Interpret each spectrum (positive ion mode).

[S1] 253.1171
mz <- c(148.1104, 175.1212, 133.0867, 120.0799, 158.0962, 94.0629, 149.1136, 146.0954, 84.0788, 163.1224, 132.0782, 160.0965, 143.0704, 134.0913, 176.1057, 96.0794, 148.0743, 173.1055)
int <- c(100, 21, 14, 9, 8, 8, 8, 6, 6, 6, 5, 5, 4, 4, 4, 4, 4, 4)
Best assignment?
Peaks explained: 175.1212 C11H15N2+, 148.1104 C10H14N+, 120.0799 C8H10N+. Tentative composition C12H17N2O4+. Confidence 0.59. Eluted at 44 s.

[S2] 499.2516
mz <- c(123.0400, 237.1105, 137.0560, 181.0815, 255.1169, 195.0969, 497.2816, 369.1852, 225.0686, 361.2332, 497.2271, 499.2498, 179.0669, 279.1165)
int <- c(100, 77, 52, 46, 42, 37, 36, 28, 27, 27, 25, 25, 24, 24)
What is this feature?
Formula candidates: C23H40NaO10+ 0.09. Eluted at 706 s.

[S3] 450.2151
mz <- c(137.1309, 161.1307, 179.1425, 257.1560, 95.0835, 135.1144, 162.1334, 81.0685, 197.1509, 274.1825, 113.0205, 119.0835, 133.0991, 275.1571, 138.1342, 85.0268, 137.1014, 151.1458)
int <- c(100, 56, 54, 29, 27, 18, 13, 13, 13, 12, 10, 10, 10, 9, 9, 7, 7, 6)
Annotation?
Ion C24H28N5O4+, likely [M+H]+ of C24H27N5O4; structure open. This scan alone may not settle the call. Confidence 0.71. Eluted at 268 s.
Chance of each structure for C24H27N5O4 [M+H]+: CC(=O)CCC(=O)N(Cc1ccc(-c2ccccc2-c2nn[nH]n2)cc1)C(C(=O)O)C(C)C: 15%; other: 85%

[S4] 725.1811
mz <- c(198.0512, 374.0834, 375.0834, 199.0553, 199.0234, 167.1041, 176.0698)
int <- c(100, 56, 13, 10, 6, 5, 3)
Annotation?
Tentative composition C32H34N2NaO16+. Confidence 0.84. Eluted at 167 s.

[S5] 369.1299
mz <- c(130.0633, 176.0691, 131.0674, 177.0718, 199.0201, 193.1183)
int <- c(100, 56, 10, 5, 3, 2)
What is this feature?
Ion C16H21N2O8+, likely [M+NH4]+ of C16H17NO8; structure open. This scan alone may not settle the call. Confidence 0.78. Eluted at 166 s.
Chance of each structure for C16H17NO8 [M+NH4]+: O=C(O)Cc1cn(C2OC(C(=O)O)C(O)C(O)C2O)c2ccccc12 (in silico): 9%; Indolylacetylglucuronide, O=C(Cc1c[nH]c2ccccc12)OC1OC(C(=O)O)C(O)C(O)C1O: 4%; other: 87%

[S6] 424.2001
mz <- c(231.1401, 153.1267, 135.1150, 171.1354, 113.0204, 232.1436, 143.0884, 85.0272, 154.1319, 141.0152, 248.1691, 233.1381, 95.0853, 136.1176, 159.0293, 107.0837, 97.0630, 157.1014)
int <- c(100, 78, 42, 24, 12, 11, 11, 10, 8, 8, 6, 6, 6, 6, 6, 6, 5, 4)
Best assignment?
By mass alone: 153.1267 C10H17O+, 95.0853 C7H11+. Eluted at 244 s.

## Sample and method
Species: Homo sapiens
Instrument: maXis
Study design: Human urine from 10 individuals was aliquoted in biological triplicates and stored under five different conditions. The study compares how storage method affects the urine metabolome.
Treatment: storage in freezer for 3 months
Material: urine
Study: Urine Storage Study 5.16.22
